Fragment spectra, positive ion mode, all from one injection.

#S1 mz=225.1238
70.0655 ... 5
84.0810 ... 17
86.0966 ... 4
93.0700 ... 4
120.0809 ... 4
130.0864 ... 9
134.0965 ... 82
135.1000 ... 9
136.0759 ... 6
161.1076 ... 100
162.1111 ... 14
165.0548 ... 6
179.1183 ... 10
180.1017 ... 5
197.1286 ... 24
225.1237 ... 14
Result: Ion C11H17N2O3+, likely [M+H]+ of C11H16N2O3; structure open. Confidence 0.81. RT 1.4 min.
Possible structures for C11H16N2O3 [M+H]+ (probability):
  2-amino-6-(2-formylpyrrol-1-yl)hexanoic acid, NC(CCCCn1cccc1C=O)C(=O)O 0.20
  O=CNC(CCCCn1cccc1)C(=O)O (in silico) 0.05
  none of these 0.75
Fragment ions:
  225.1237 = precursor
  197.1286 = C10H17N2O2+ (CO lost)
  180.1017 = C10H14NO2+ (CH3NO lost)
  179.1183 = C10H15N2O+ (CH2O2 lost)
  165.0548 = C9H9O3+ (C2H8N2 lost)
  161.1076 = C10H13N2+ (CH2O2 + H2O lost)
  136.0759 = C8H10NO+ (C3H7NO2 lost)
  134.0965 = C9H12N+ (C2H5NO3 lost)
  130.0864 = C6H12NO2+ (C5H5NO lost)
  86.0966 = C5H12N+ (C6H5NO3 lost)
  84.0810 = C5H10N+ (C6H7NO3 lost)
  70.0655 = C4H8N+ (C7H9NO3 lost)

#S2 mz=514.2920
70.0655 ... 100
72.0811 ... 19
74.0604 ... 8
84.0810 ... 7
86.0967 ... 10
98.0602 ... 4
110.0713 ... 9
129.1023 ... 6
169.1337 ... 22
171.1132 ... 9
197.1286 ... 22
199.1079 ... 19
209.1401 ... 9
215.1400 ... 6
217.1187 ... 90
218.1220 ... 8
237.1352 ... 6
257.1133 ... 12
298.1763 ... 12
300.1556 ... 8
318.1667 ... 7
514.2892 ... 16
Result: Fragments with one fitting formula: 86.0967 C5H12N+, 84.0810 C5H10N+, 74.0604 C3H8NO+, 72.0811 C4H10N+, 70.0655 C4H8N+. Commonly read as 70.0655 (proline immonium), though other structures fit. RT 1.4 min.

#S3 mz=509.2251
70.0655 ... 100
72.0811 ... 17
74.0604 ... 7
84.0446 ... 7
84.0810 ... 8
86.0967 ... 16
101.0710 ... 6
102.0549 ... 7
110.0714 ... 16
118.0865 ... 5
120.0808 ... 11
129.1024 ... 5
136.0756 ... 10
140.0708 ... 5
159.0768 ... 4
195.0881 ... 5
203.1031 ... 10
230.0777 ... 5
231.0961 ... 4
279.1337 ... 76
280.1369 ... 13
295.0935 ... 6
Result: Fragments with one fitting formula: 102.0549 C4H8NO2+, 101.0710 C4H9N2O+, 86.0967 C5H12N+, 84.0810 C5H10N+, 84.0446 C4H6NO+, 74.0604 C3H8NO+, 72.0811 C4H10N+, 70.0655 C4H8N+. Commonly read as 86.0967 (leucine or isoleucine immonium), 70.0655 (proline immonium), though other structures fit. RT 1.4 min.

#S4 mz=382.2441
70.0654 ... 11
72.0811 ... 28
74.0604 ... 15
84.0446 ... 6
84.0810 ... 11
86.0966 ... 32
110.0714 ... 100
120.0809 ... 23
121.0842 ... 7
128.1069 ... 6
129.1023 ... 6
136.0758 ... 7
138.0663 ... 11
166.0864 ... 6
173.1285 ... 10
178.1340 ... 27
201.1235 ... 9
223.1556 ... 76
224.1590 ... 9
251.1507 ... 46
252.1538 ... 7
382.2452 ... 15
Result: Tentatively CCC(C)C(NC(=O)C(Cc1cnc[nH]1)NC(=O)C(N)CC(C)C)C(=O)O or a related isomer (C18H31N5O4, [M+H]+). Likely class: Polypeptides. Confidence 0.52. RT 1.4 min.
Fragment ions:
  382.2452 = precursor
  251.1507 = C12H19N4O2+ (C6H13NO2 lost)
  223.1556 = C11H19N4O+ (C7H13NO3 lost)
  201.1235 = C9H17N2O3+ (C9H15N3O lost)
  178.1340 = C10H16N3+
  173.1285 = C8H17N2O2+
  166.0864 = C9H12NO2+
  138.0663 = C6H8N3O+
  136.0758 = C8H10NO+
  128.1069 = C7H14NO+
  110.0714 = C5H8N3+
  86.0966 = C5H12N+
  84.0810 = C5H10N+
  84.0446 = C4H6NO+
  74.0604 = C3H8NO+
  72.0811 = C4H10N+
  70.0654 = C4H8N+

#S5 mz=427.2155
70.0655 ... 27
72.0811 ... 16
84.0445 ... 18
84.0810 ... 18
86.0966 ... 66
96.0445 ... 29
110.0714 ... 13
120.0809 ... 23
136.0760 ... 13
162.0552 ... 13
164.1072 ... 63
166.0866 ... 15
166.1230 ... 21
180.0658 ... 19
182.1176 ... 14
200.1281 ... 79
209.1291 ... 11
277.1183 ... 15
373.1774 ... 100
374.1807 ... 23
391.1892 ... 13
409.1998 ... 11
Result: Fragments with one fitting formula: 86.0966 C5H12N+, 84.0810 C5H10N+, 84.0445 C4H6NO+, 72.0811 C4H10N+, 70.0655 C4H8N+. Commonly read as 86.0966 (leucine or isoleucine immonium), 84.0810 (lysine or pipecolate immonium), 84.0445 (glutamate or glutamine fragment), though other structures fit. RT 1.4 min.

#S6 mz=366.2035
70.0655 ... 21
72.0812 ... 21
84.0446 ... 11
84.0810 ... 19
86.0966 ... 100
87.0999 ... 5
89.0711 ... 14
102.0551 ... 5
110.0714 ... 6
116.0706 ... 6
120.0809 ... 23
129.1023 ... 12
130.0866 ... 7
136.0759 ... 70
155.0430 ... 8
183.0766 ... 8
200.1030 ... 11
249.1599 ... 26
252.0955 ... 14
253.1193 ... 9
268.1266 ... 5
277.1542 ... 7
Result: Tentatively Leu-Tyr-Ala, CC(C)CC(N)C(=O)NC(Cc1ccc(O)cc1)C(=O)NC(C)C(=O)O or a related isomer (C18H27N3O5, [M+H]+). Confidence 0.51. RT 1.4 min.
Possible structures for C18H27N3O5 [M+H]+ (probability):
  Leu-Tyr-Ala, CC(C)CC(N)C(=O)NC(Cc1ccc(O)cc1)C(=O)NC(C)C(=O)O 0.10
  Ile-Tyr-Ala, CCC(C)C(N)C(=O)NC(Cc1ccc(O)cc1)C(=O)NC(C)C(=O)O 0.06
  none of these 0.84
Fragment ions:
  277.1542 = C15H21N2O3+ (C3H7NO2 lost)
  253.1193 = C12H17N2O4+ (C6H11NO lost)
  249.1599 = C14H21N2O2+ (C4H7NO3 lost)
  200.1030 = C8H14N3O3+ (C10H14O2 lost)
  183.0766 = C8H11N2O3+ (C10H17NO2 lost)
  136.0759 = C8H10NO+
  130.0866 = C6H12NO2+
  116.0706 = C5H10NO2+
  110.0714 = C5H8N3+
  102.0551 = C4H8NO2+
  89.0711 = C3H9N2O+
  86.0966 = C5H12N+
  84.0810 = C5H10N+
  84.0446 = C4H6NO+
  72.0812 = C4H10N+
  70.0655 = C4H8N+

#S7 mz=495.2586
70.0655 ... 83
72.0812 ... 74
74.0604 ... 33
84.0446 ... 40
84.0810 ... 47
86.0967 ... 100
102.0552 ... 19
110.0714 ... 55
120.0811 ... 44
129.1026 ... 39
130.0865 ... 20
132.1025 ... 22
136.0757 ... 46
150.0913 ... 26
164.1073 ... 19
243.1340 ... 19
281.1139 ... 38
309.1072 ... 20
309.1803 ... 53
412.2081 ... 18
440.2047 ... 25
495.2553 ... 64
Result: Ion formula probably C22H35N6O7+. This scan alone may not settle the call. Confidence 0.72. RT 1.4 min.
Fragment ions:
  495.2553 = precursor
  412.2081 = C19H30N3O7+ (C3H5N3 lost)
  309.1803 = C16H25N2O4+ (C6H10N4O3 lost)
  281.1139 = C13H17N2O5+
  164.1073 = C10H14NO+
  150.0913 = C9H12NO+
  136.0757 = C8H10NO+
  132.1025 = C6H14NO2+
  130.0865 = C6H12NO2+
  110.0714 = C5H8N3+
  102.0552 = C4H8NO2+
  86.0967 = C5H12N+
  84.0810 = C5H10N+
  84.0446 = C4H6NO+
  74.0604 = C3H8NO+
  72.0812 = C4H10N+
  70.0655 = C4H8N+

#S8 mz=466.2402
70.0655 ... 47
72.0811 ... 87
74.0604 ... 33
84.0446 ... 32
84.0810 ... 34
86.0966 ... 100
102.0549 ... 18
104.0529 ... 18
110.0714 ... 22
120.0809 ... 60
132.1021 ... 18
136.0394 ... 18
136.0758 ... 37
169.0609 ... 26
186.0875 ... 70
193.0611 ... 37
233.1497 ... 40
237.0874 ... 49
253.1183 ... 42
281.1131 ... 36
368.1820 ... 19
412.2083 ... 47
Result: Mass differences fit 3 H2O to 412.2083. Fragments with one fitting formula: 169.0609 C7H9N2O3+, 102.0549 C4H8NO2+, 86.0966 C5H12N+, 84.0810 C5H10N+, 84.0446 C4H6NO+, 74.0604 C3H8NO+, 72.0811 C4H10N+, 70.0655 C4H8N+. Commonly read as 86.0966 (leucine or isoleucine immonium), 84.0810 (lysine or pipecolate immonium), 84.0446 (glutamate or glutamine fragment), though other structures fit. RT 1.4 min.

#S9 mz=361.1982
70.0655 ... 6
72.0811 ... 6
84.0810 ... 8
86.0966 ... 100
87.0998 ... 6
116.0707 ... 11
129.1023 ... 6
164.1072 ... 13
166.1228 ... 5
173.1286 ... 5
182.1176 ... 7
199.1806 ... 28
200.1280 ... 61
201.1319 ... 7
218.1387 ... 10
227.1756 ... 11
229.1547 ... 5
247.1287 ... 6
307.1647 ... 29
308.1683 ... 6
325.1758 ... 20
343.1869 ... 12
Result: Ion C16H29N2O7+, likely [M+H]+ of C16H28N2O7; structure open. Likely class: Carboxylic acids and derivatives. Confidence 0.90. RT 1.4 min.
Fragment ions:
  343.1869 = C16H27N2O6+ (H2O lost)
  325.1758 = C16H25N2O5+ (2 H2O lost)
  307.1647 = C16H23N2O4+ (3 H2O lost)
  247.1287 = C10H19N2O5+ (C6H10O2 lost)
  229.1547 = C11H21N2O3+ (C5H8O4 lost)
  227.1756 = C12H23N2O2+ (C4H6O5 lost)
  218.1387 = C10H20NO4+ (C6H9NO3 lost)
  200.1280 = C10H18NO3+ (C6H11NO4 lost)
  199.1806 = C11H23N2O+ (C5H6O6 lost)
  182.1176 = C10H16NO2+ (C6H13NO5 lost)
  173.1286 = C8H17N2O2+ (C8H12O5 lost)
  166.1228 = C10H16NO+ (C6H13NO6 lost)
  164.1072 = C10H14NO+ (C6H15NO6 lost)
  116.0707 = C5H10NO2+
  86.0966 = C5H12N+
  84.0810 = C5H10N+
  72.0811 = C4H10N+
  70.0655 = C4H8N+

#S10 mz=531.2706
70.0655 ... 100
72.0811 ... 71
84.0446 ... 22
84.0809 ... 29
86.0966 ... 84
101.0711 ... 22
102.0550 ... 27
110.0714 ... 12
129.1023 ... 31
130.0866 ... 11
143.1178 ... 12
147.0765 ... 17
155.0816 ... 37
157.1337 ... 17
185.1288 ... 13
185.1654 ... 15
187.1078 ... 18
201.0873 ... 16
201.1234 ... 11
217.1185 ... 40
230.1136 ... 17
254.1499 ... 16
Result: Fragments with one fitting formula: 147.0765 C5H11N2O3+, 130.0866 C6H12NO2+, 102.0550 C4H8NO2+, 101.0711 C4H9N2O+, 86.0966 C5H12N+, 84.0809 C5H10N+, 84.0446 C4H6NO+, 72.0811 C4H10N+, 70.0655 C4H8N+. Commonly read as 86.0966 (leucine or isoleucine immonium), 84.0809 (lysine or pipecolate immonium), 84.0446 (glutamate or glutamine fragment), though other structures fit. RT 1.5 min.

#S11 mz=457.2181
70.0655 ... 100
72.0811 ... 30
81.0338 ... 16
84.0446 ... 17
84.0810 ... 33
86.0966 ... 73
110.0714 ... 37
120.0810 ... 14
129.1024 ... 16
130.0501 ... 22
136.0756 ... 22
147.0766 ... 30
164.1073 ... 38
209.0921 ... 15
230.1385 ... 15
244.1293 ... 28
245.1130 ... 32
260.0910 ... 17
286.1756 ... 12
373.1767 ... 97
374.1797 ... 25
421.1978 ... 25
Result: Mass differences fit 2 H2O to 421.1978. Fragments with one fitting formula: 147.0766 C5H11N2O3+, 130.0501 C5H8NO3+, 86.0966 C5H12N+, 84.0810 C5H10N+, 84.0446 C4H6NO+, 81.0338 C5H5O+, 72.0811 C4H10N+, 70.0655 C4H8N+. Commonly read as 86.0966 (leucine or isoleucine immonium), 84.0810 (lysine or pipecolate immonium), 84.0446 (glutamate or glutamine fragment), though other structures fit. Candidate ion formulas, none certain: C21H33N2O9+ (95% of fragment height). RT 1.5 min.

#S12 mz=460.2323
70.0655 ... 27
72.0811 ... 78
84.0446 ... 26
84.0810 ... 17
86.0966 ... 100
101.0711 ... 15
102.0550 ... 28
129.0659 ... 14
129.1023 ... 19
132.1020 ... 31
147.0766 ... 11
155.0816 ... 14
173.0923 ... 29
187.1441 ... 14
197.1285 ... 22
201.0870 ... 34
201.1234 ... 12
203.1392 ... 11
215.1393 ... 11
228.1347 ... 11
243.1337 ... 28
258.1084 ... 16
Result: Fragments with one fitting formula: 147.0766 C5H11N2O3+, 129.0659 C5H9N2O2+, 102.0550 C4H8NO2+, 101.0711 C4H9N2O+, 86.0966 C5H12N+, 84.0810 C5H10N+, 84.0446 C4H6NO+, 72.0811 C4H10N+, 70.0655 C4H8N+. Commonly read as 86.0966 (leucine or isoleucine immonium), 84.0810 (lysine or pipecolate immonium), 84.0446 (glutamate or glutamine fragment), though other structures fit. RT 1.5 min.

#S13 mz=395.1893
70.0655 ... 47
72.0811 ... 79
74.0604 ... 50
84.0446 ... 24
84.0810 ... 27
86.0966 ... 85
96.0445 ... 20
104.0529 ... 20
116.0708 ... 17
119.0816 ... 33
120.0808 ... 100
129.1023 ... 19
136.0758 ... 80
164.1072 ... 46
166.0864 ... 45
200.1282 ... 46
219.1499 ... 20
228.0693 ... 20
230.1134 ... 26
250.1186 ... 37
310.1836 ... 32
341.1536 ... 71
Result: Fragments with one fitting formula: 119.0816 C4H11N2O2+, 116.0708 C5H10NO2+, 86.0966 C5H12N+, 84.0810 C5H10N+, 84.0446 C4H6NO+, 74.0604 C3H8NO+, 72.0811 C4H10N+, 70.0655 C4H8N+. Commonly read as 86.0966 (leucine or isoleucine immonium), 84.0810 (lysine or pipecolate immonium), 84.0446 (glutamate or glutamine fragment), though other structures fit. Candidate ion formulas, none certain: C13H27N6O8+ (93% of fragment height). RT 1.5 min.

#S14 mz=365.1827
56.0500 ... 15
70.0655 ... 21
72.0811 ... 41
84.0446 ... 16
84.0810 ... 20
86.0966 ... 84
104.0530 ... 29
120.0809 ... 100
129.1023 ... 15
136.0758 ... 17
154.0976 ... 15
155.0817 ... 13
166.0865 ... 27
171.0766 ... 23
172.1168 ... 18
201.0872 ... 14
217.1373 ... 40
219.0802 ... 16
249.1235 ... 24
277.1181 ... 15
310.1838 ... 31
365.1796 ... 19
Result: Fragments with one fitting formula: 86.0966 C5H12N+, 84.0810 C5H10N+, 84.0446 C4H6NO+, 72.0811 C4H10N+, 70.0655 C4H8N+, 56.0500 C3H6N+. Commonly read as 86.0966 (leucine or isoleucine immonium), 84.0810 (lysine or pipecolate immonium), 84.0446 (glutamate or glutamine fragment), though other structures fit. RT 1.5 min.

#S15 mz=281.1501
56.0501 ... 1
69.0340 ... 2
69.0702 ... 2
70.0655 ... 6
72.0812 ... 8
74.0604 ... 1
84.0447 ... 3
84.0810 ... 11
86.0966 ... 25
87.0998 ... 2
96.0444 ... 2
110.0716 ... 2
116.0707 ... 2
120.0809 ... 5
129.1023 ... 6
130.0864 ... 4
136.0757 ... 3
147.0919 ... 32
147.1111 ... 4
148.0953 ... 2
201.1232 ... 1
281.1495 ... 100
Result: Ion formula probably C14H21N2O4+. Confidence 0.82. RT 1.5 min.
Fragment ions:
  281.1495 = precursor
  201.1232 = C9H17N2O3+ (C5H4O lost)
  147.0919 = C9H11N2+ (C5H10O4 lost)
  136.0757 = C8H10NO+ (C6H11NO3 lost)
  130.0864 = C6H12NO2+ (C8H9NO2 lost)
  116.0707 = C5H10NO2+ (C9H11NO2 lost)
  96.0444 = C5H6NO+ (C9H15NO3 lost)
  86.0966 = C5H12N+ (C9H9NO4 lost)
  84.0810 = C5H10N+ (C9H11NO4 lost)
  84.0447 = C4H6NO+ (C10H15NO3 lost)
  74.0604 = C3H8NO+
  72.0812 = C4H10N+
  70.0655 = C4H8N+
  69.0702 = C5H9+
  69.0340 = C4H5O+
  56.0501 = C3H6N+

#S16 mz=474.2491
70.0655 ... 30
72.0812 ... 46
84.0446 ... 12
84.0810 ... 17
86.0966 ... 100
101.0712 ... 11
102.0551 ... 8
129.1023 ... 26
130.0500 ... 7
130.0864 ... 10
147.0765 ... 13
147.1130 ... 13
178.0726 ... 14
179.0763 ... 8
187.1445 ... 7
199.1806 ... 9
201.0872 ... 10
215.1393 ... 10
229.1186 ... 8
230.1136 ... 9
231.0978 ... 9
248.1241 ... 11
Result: Fragments with one fitting formula: 147.1130 C6H15N2O2+, 147.0765 C5H11N2O3+, 130.0500 C5H8NO3+, 102.0551 C4H8NO2+, 101.0712 C4H9N2O+, 86.0966 C5H12N+, 84.0810 C5H10N+, 84.0446 C4H6NO+, 72.0812 C4H10N+, 70.0655 C4H8N+. Commonly read as 86.0966 (leucine or isoleucine immonium), 84.0810 (lysine or pipecolate immonium), 70.0655 (proline immonium), though other structures fit. RT 1.5 min.

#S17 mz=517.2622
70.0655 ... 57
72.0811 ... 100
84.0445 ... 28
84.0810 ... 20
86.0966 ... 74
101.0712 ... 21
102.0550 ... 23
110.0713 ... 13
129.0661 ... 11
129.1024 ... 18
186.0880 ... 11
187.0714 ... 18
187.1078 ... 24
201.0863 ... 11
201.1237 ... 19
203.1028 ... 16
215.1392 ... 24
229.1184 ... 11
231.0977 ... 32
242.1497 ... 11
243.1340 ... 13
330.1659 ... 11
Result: Ion formula probably C21H37N6O9+. This spectrum alone may not be enough to confirm it. Confidence 0.59. RT 1.5 min.
Fragment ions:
  330.1659 = C14H24N3O6+ (C7H13N3O3 lost)
  242.1497 = C11H20N3O3+
  229.1184 = C10H17N2O4+
  215.1392 = C10H19N2O3+
  203.1028 = C8H15N2O4+
  201.1237 = C9H17N2O3+
  201.0863 = C8H13N2O4+
  187.1078 = C8H15N2O3+
  187.0714 = C7H11N2O4+
  186.0880 = C7H12N3O3+
  129.0661 = C5H9N2O2+
  110.0713 = C5H8N3+
  102.0550 = C4H8NO2+
  101.0712 = C4H9N2O+
  86.0966 = C5H12N+
  84.0810 = C5H10N+
  84.0445 = C4H6NO+
  72.0811 = C4H10N+
  70.0655 = C4H8N+

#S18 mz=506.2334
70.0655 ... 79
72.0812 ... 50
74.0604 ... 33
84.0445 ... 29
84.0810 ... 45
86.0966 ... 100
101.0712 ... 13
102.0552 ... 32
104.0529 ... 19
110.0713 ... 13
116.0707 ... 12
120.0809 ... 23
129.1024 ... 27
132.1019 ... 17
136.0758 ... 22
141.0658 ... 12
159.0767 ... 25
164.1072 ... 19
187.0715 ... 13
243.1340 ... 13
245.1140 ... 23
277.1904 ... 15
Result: Fragments with one fitting formula: 141.0658 C6H9N2O2+, 116.0707 C5H10NO2+, 102.0552 C4H8NO2+, 101.0712 C4H9N2O+, 86.0966 C5H12N+, 84.0810 C5H10N+, 84.0445 C4H6NO+, 74.0604 C3H8NO+, 72.0812 C4H10N+, 70.0655 C4H8N+. Commonly read as 86.0966 (leucine or isoleucine immonium), 84.0810 (lysine or pipecolate immonium), 84.0445 (glutamate or glutamine fragment), though other structures fit. RT 1.5 min.

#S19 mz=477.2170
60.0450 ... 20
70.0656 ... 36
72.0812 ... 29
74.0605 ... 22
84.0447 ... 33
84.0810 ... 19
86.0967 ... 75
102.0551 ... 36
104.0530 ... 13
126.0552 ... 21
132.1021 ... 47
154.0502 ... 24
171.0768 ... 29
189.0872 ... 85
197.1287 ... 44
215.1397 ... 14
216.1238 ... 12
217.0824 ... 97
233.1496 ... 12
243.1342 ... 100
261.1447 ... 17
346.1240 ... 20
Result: Ion formula probably C19H33N4O10+. Confidence 0.65. RT 1.5 min.
Fragment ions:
  346.1240 = C13H20N3O8+ (C6H13NO2 lost)
  261.1447 = C11H21N2O5+
  243.1342 = C11H19N2O4+
  233.1496 = C10H21N2O4+
  217.0824 = C8H13N2O5+
  216.1238 = C10H18NO4+
  215.1397 = C10H19N2O3+
  197.1287 = C10H17N2O2+
  189.0872 = C7H13N2O4+
  171.0768 = C7H11N2O3+
  154.0502 = C7H8NO3+
  132.1021 = C6H14NO2+
  126.0552 = C6H8NO2+
  102.0551 = C4H8NO2+
  86.0967 = C5H12N+
  84.0810 = C5H10N+
  84.0447 = C4H6NO+
  74.0605 = C3H8NO+
  72.0812 = C4H10N+
  70.0656 = C4H8N+
  60.0450 = C2H6NO+

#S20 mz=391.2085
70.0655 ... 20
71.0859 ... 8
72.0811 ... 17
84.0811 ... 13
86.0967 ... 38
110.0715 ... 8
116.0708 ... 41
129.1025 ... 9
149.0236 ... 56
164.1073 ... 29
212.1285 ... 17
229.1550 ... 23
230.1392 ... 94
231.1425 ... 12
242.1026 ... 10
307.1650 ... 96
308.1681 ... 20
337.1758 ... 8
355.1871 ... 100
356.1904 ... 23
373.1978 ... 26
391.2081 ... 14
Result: Ion formula probably C17H31N2O8+. This spectrum alone may not be enough to confirm it. Confidence 0.53. RT 1.5 min.
Fragment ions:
  391.2081 = precursor
  373.1978 = C17H29N2O7+ (H2O lost)
  355.1871 = C17H27N2O6+ (2 H2O lost)
  337.1758 = C17H25N2O5+ (3 H2O lost)
  307.1650 = C16H23N2O4+ (CH8O4 lost)
  242.1026 = C11H16NO5+ (C6H15NO3 lost)
  230.1392 = C11H20NO4+ (C6H11NO4 lost)
  229.1550 = C11H21N2O3+ (C6H10O5 lost)
  212.1285 = C11H18NO3+ (C6H13NO5 lost)
  164.1073 = C10H14NO+
  149.0236 = C8H5O3+
  116.0708 = C5H10NO2+
  86.0967 = C5H12N+
  84.0811 = C5H10N+
  72.0811 = C4H10N+
  71.0859 = C5H11+
  70.0655 = C4H8N+

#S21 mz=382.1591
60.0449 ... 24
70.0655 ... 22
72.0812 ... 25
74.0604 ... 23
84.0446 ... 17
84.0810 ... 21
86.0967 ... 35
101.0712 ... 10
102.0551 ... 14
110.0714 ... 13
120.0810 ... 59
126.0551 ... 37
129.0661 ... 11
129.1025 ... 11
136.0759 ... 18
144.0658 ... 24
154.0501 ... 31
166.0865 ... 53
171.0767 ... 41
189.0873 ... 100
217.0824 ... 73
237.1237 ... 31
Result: Tentatively Asp-Thr-Phe, CC(O)C(NC(=O)C(N)CC(=O)O)C(=O)NC(Cc1ccccc1)C(=O)O or a related isomer (C17H23N3O7, [M+H]+). Likely class: Polypeptides. Confidence 0.52. RT 1.5 min.
Possible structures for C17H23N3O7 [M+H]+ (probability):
  Thr-Asp-Phe, CC(O)C(N)C(=O)NC(CC(=O)O)C(=O)NC(Cc1ccccc1)C(=O)O 0.13
  Asp-Thr-Phe, CC(O)C(NC(=O)C(N)CC(=O)O)C(=O)NC(Cc1ccccc1)C(=O)O 0.05
  none of these 0.82
Fragment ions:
  237.1237 = C12H17N2O3+ (C5H7NO4 lost)
  217.0824 = C8H13N2O5+ (C9H11NO2 lost)
  189.0873 = C7H13N2O4+ (C10H11NO3 lost)
  171.0767 = C7H11N2O3+
  166.0865 = C9H12NO2+
  154.0501 = C7H8NO3+
  144.0658 = C6H10NO3+
  136.0759 = C8H10NO+
  129.0661 = C5H9N2O2+
  126.0551 = C6H8NO2+
  110.0714 = C5H8N3+
  102.0551 = C4H8NO2+
  101.0712 = C4H9N2O+
  86.0967 = C5H12N+
  84.0810 = C5H10N+
  84.0446 = C4H6NO+
  74.0604 = C3H8NO+
  72.0812 = C4H10N+
  70.0655 = C4H8N+
  60.0449 = C2H6NO+

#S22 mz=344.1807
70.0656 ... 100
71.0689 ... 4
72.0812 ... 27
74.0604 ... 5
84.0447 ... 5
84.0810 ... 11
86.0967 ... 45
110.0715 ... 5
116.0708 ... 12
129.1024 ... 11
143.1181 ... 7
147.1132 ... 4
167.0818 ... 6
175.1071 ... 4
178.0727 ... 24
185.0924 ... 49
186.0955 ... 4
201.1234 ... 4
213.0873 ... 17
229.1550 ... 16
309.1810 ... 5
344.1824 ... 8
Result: Tentatively Asp-Pro-Ile, CCC(C)C(NC(=O)C1CCCN1C(=O)C(N)CC(=O)O)C(=O)O or a related isomer (C15H25N3O6, [M+H]+). Confidence 0.52. RT 1.5 min.
Possible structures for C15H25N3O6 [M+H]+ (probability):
  Asp-Pro-Ile, CCC(C)C(NC(=O)C1CCCN1C(=O)C(N)CC(=O)O)C(=O)O 0.23
  Asp-Pro-Leu, CC(C)CC(NC(=O)C1CCCN1C(=O)C(N)CC(=O)O)C(=O)O 0.16
  none of these 0.61
Fragment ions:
  344.1824 = precursor
  229.1550 = C11H21N2O3+ (C4H5NO3 lost)
  213.0873 = C9H13N2O4+ (C6H13NO2 lost)
  201.1234 = C9H17N2O3+ (C6H9NO3 lost)
  185.0924 = C8H13N2O3+ (C7H13NO3 lost)
  175.1071 = C7H15N2O3+ (C8H11NO3 lost)
  167.0818 = C8H11N2O2+ (C7H15NO4 lost)
  143.1181 = C7H15N2O+
  116.0708 = C5H10NO2+
  110.0715 = C5H8N3+
  86.0967 = C5H12N+
  84.0810 = C5H10N+
  84.0447 = C4H6NO+
  74.0604 = C3H8NO+
  72.0812 = C4H10N+
  70.0656 = C4H8N+

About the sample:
Sample origin: Mus musculus
Mass spectrometer: QExactive
Strain: DBA/2J
Time: 2 weeks
Material: feces
Study: Mouse Paroxetine administration
Repository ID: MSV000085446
